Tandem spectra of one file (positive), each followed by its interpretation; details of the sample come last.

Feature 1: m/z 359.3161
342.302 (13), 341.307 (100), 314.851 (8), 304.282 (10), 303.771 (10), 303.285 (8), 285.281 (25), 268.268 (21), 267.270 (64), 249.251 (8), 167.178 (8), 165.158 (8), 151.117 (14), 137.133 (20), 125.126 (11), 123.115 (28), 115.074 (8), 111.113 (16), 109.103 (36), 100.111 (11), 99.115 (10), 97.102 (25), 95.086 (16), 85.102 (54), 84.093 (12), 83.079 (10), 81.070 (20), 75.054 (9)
Likely the lipid MG 18:0 (C21H42O4, [M+H]+). Confidence 0.74. Retention time: 417 s.
Peak formulas, by exact mass: 341.307 C21H41O3+; 285.281 C18H37O2+; 267.270 C18H35O+; 137.133 C10H17+; 115.074 C6H11O2+; 97.102 C7H13+; 95.086 C7H11+; 85.102 C6H13+; 81.070 C6H9+

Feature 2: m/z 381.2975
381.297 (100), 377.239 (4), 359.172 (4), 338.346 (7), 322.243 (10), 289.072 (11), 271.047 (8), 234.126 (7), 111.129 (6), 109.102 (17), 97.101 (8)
Ion formula C21H42NaO4+; adduct and structure open. This ion alone may not settle the call. Retention time: 418 s.

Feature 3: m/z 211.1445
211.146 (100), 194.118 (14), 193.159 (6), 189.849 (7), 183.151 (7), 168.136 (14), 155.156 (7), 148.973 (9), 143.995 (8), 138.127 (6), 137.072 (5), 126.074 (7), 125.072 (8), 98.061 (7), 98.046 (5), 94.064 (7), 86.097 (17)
C11H19N2O2+; most likely C11H18N2O2 as [M+H]+. No structure assigned. Confidence 0.72. Retention time: 421 s.
Peak formulas, by exact mass: 211.146 C11H19N2O2+ (precursor); 194.118 C11H16NO2+; 183.151 C10H19N2O+; 138.127 C9H16N+; 137.072 C7H9N2O+; 125.072 C6H9N2O+; 98.061 C5H8NO+; 94.064 C6H8N+; 86.097 C5H12N+
Structure candidates for C11H18N2O2 [M+H]+, most likely first: Cyclo(proline-leucine), CC(C)CC1NC(=O)C2CCCN2C1=O, p=14%; CCCCC1NC(=O)C2CCCN2C1=O, p=7%; other, p=79%

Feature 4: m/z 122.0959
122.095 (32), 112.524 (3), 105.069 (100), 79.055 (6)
Ion formula C8H12N+; adduct and structure open. Confidence 1.00. Retention time: 427 s.
Peak formulas, by exact mass: 122.095 C8H12N+ (precursor); 105.069 C8H9+; 79.055 C6H7+

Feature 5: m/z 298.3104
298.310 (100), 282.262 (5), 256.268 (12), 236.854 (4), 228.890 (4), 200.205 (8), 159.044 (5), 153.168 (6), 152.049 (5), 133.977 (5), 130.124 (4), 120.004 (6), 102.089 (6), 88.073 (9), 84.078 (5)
Ion formula probably C19H40NO+. Retention time: 431 s.

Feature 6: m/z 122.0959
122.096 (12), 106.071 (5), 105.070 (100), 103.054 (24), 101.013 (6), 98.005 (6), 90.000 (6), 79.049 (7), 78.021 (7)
Ion formula C8H12N+; adduct and structure open. This scan alone may not settle the call. Confidence 0.97. Retention time: 439 s.
Peak formulas, by exact mass: 122.096 C8H12N+ (precursor); 105.070 C8H9+

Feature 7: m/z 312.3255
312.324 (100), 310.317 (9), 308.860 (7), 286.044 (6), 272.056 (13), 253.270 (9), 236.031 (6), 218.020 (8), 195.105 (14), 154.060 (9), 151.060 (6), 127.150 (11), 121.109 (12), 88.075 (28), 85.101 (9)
Ion formula probably C20H42NO+. Retention time: 439 s.

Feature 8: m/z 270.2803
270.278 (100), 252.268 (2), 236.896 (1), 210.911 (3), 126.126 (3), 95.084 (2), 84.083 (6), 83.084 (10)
C17H36NO+; most likely C17H35NO as [M+H]+. No structure assigned. Confidence 0.72. Retention time: 440 s.
Peak formulas, by exact mass: 270.278 C17H36NO+ (precursor); 252.268 C17H34N+; 95.084 C7H11+; 83.084 C6H11+

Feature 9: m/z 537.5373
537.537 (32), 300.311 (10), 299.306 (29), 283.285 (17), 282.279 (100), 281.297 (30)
Tentatively N-[2-(hexadecanoylamino)ethyl]hexadecanamide, CCCCCCCCCCCCCCCC(=O)NCCNC(=O)CCCCCCCCCCCCCCC or a related isomer (C34H68N2O2, [M+H]+). Confidence 0.66. Retention time: 449 s.
Peak formulas, by exact mass: 537.537 C34H69N2O2+ (precursor); 299.306 C18H39N2O+; 282.279 C18H36NO+; 281.297 C18H37N2+
Structure candidates for C34H68N2O2 [M+H]+, most likely first: N-[2-(hexadecanoylamino)ethyl]hexadecanamide, CCCCCCCCCCCCCCCC(=O)NCCNC(=O)CCCCCCCCCCCCCCC, p=66%; other, p=34%

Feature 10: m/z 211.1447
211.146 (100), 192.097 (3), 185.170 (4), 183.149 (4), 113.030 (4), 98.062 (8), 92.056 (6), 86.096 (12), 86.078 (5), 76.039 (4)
C11H19N2O2+; most likely C11H18N2O2 as [M+H]+. No structure assigned. Retention time: 452 s.

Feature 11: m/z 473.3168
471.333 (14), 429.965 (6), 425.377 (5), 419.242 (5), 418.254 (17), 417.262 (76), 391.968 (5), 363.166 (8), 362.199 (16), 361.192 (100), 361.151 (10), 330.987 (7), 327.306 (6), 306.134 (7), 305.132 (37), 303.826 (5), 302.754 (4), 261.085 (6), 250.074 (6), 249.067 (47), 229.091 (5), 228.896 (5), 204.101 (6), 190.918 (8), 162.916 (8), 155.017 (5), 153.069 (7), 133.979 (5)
C29H46O3P+; most likely C29H45O3P as [M+H]+. No structure assigned. Likely class: Benzene and substituted derivatives. Confidence 0.90. Retention time: 456 s.
Peak formulas, by exact mass: 362.199 C21H31O3P+•; 361.192 C21H30O3P+; 327.306 C24H39+; 305.132 C17H22O3P+; 249.067 C13H14O3P+; 153.069 C12H9+
Structure candidates for C29H45O3P [M+H]+, most likely first: CC(C)(C)c1ccc(OP(C)(=O)Oc2ccc(C(C)(C)C)cc2C(C)(C)C)c(C(C)(C)C)c1, p=25%; bis(2,4-ditert-butylphenyl) methyl phosphite, COP(Oc1ccc(C(C)(C)C)cc1C(C)(C)C)Oc1ccc(C(C)(C)C)cc1C(C)(C)C, p=14%; Cc1cc(C(C)(C)C)c(OP(O)Oc2ccc(C(C)(C)C)cc2C(C)(C)C)c(C(C)(C)C)c1, p=11%; other, p=50%

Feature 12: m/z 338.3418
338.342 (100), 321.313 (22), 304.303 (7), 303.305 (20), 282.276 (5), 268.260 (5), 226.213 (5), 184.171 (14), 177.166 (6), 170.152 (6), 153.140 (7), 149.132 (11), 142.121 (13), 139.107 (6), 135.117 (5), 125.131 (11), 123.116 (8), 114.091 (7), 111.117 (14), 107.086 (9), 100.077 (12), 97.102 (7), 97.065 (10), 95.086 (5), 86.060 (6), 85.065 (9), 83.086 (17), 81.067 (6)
A weak lead: FA 22:1 amide, C22H43NO, [M+H]+. Confidence 0.56. Retention time: 464 s.
Peak formulas, by exact mass: 338.342 C22H44NO+ (precursor); 321.313 C22H41O+; 303.305 C22H39+; 149.132 C11H17+; 135.117 C10H15+; 123.116 C9H15+; 114.091 C6H12NO+; 111.117 C8H15+; 107.086 C8H11+; 100.077 C5H10NO+; 97.102 C7H13+; 97.065 C6H9O+; 95.086 C7H11+; 86.060 C4H8NO+; 85.065 C5H9O+; 83.086 C6H11+

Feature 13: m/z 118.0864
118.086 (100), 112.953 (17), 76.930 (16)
Ion formula probably C5H12NO2+. Retention time: 470 s.

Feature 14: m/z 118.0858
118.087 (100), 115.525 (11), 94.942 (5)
Ion formula probably C5H12NO2+. This scan alone may not settle the call. Retention time: 476 s.

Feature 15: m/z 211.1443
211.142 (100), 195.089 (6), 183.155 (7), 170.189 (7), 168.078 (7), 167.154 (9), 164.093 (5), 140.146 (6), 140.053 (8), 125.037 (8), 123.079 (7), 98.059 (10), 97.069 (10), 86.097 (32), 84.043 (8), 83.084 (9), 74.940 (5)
Neutral losses: CO2 to 167.154. Small ions: 86.097 C5H12N+. No formula scored well. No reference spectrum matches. Retention time: 485 s.

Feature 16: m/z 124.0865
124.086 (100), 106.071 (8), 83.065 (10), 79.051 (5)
Ion formula probably C6H10N3+. Retention time: 490 s.

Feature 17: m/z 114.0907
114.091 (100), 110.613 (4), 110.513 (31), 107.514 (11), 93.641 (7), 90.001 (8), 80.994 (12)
Ion formula C6H12NO+; adduct and structure open. This scan alone may not settle the call. Retention time: 493 s.

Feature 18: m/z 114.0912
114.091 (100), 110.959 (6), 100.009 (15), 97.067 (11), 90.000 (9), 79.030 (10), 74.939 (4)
Ion formula probably C6H12NO+. Retention time: 496 s.

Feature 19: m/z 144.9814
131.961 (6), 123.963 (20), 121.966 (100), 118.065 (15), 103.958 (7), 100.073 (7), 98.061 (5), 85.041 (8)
Likely inorganic or metal-containing ion. Confidence 0.80. Retention time: 512 s.

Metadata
Organism listed for the study: Homo sapiens
Instrument: maXis
Preparation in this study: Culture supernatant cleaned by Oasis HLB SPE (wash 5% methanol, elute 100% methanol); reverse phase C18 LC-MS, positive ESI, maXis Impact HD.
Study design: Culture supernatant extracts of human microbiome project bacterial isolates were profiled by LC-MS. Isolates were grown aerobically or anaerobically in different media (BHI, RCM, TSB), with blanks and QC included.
Sample metadata: extract: SPE, 100% methanol elution; strain: Prevotella sp. F0108; setting: anaerobic; material: culture supernatant; medium: reinforced clostridial medium; method: C18 reverse phase, positive ESI, maXis Impact HD
Dataset: HMP cultures full set
Tags: bacteria, cultures, gut
MassIVE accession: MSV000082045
